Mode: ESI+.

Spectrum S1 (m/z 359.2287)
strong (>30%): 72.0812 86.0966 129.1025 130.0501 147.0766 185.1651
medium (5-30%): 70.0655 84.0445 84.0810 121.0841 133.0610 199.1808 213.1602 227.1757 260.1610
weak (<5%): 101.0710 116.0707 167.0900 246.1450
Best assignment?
C16H31N4O5+; most likely C16H30N4O5 as [M+H]+. No structure assigned. Likely class: Polypeptides. Confidence 0.96. RT 1.0 min.
Structure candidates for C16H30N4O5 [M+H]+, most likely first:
Val-Leu-Gln, CC(C)CC(NC(=O)C(N)C(C)C)C(=O)NC(CCC(N)=O)C(=O)O, p=21%
Val-Ile-Gln, CCC(C)C(NC(=O)C(N)C(C)C)C(=O)NC(CCC(N)=O)C(=O)O, p=12%
not listed, p=67%
Peaks:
260.1610 C11H22N3O4+
246.1450 C10H20N3O4+
227.1757 C12H23N2O2+
213.1602 C11H21N2O2+
199.1808 C11H23N2O+
185.1651 C10H21N2O+
147.0766 C5H11N2O3+
133.0610 C4H9N2O3+
130.0501 C5H8NO3+
129.1025 C6H13N2O+
116.0707 C5H10NO2+
101.0710 C4H9N2O+
86.0966 C5H12N+
84.0810 C5H10N+
84.0445 C4H6NO+
72.0812 C4H10N+
70.0655 C4H8N+

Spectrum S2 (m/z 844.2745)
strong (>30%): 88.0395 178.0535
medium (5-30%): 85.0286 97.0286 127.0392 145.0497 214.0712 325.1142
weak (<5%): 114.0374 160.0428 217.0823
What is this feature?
Small ions: 145.0497 C6H9O4+, 127.0392 C6H7O3+, 97.0286 C5H5O2+, 88.0395 C3H6NO2+, 85.0286 C4H5O2+. No formula scored well. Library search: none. RT 0.8 min.

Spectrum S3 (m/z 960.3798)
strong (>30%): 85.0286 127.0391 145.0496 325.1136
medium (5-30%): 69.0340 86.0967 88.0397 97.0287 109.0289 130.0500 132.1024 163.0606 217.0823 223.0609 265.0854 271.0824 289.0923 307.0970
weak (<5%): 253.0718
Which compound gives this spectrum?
Small ions: 163.0606 C6H11O5+, 145.0496 C6H9O4+, 132.1024 C6H14NO2+, 130.0500 C5H8NO3+, 127.0391 C6H7O3+, 109.0289 C6H5O2+, 97.0287 C5H5O2+, 88.0397 C3H6NO2+, 86.0967 C5H12N+, 85.0286 C4H5O2+, 69.0340 C4H5O+. No formula scored well. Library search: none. RT 0.9 min.

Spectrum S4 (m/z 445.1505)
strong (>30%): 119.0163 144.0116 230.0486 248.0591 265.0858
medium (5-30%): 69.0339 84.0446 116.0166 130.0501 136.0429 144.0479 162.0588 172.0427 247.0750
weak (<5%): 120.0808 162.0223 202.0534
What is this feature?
Tentative composition C15H29N2O11S+. Another ion of the same compound would help confirm this. Confidence 0.53. RT 0.9 min.
Peaks:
265.0858 C9H17N2O5S+
248.0591 C9H14NO5S+
247.0750 C9H15N2O4S+
230.0486 C9H12NO4S+
202.0534 C8H12NO3S+
172.0427 C7H10NO2S+
162.0588 C6H12NO2S+
162.0223 C5H8NO3S+
144.0479 C6H10NOS+
144.0116 C5H6NO2S+
136.0429 C4H10NO2S+
130.0501 C5H8NO3+
120.0808 C8H10N+
119.0163 C4H7O2S+
116.0166 C4H6NOS+
84.0446 C4H6NO+
69.0339 C4H5O+

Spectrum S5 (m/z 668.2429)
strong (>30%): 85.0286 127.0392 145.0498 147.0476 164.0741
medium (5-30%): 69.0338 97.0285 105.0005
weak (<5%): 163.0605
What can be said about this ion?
C27H42NO18+; most likely C27H38O18 as [M+NH4]+. No structure assigned. Confidence 0.95. RT 1.0 min.
Peaks:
163.0605 C6H11O5+
145.0498 C6H9O4+
127.0392 C6H7O3+
97.0285 C5H5O2+
85.0286 C4H5O2+
69.0338 C4H5O+

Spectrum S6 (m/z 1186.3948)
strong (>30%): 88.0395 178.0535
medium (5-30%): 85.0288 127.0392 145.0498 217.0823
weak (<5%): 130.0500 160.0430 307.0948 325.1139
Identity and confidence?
Small ions: 145.0498 C6H9O4+, 127.0392 C6H7O3+, 88.0395 C3H6NO2+, 85.0288 C4H5O2+. No formula scored well. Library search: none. RT 0.8 min.

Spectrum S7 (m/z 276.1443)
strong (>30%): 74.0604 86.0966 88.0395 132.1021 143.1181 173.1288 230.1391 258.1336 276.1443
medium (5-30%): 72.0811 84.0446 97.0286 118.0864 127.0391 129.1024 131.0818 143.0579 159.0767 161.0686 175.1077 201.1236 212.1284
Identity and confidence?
Tentative composition C12H22NO6+. Confidence 0.80. RT 0.9 min.
Peaks:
276.1443 C12H22NO6+ precursor
258.1336 C12H20NO5+
230.1391 C11H20NO4+
212.1284 C11H18NO3+
132.1021 C6H14NO2+
127.0391 C6H7O3+
118.0864 C5H12NO2+
97.0286 C5H5O2+
88.0395 C3H6NO2+
86.0966 C5H12N+
84.0446 C4H6NO+
74.0604 C3H8NO+
72.0811 C4H10N+

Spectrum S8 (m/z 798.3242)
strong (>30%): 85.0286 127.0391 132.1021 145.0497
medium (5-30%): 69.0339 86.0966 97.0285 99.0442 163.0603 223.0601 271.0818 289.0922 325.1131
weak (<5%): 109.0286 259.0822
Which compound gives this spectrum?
Tentative composition C30H56NO23+. Confidence 0.72. RT 0.9 min.
Peaks:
325.1131 C12H21O10+
289.0922 C12H17O8+
271.0818 C12H15O7+
259.0822 C11H15O7+
223.0601 C11H11O5+
163.0603 C6H11O5+
145.0497 C6H9O4+
132.1021 C6H14NO2+
127.0391 C6H7O3+
109.0286 C6H5O2+
99.0442 C5H7O2+
97.0285 C5H5O2+
86.0966 C5H12N+
85.0286 C4H5O2+
69.0339 C4H5O+

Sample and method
Acquired on: Q Exactive
Study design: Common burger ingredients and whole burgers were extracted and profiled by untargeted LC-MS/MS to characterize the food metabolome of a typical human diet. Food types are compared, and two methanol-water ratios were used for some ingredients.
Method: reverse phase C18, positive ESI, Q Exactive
Material: Onions
Extract: methanol-water 1:1
Title: Burger ingredients common human diet
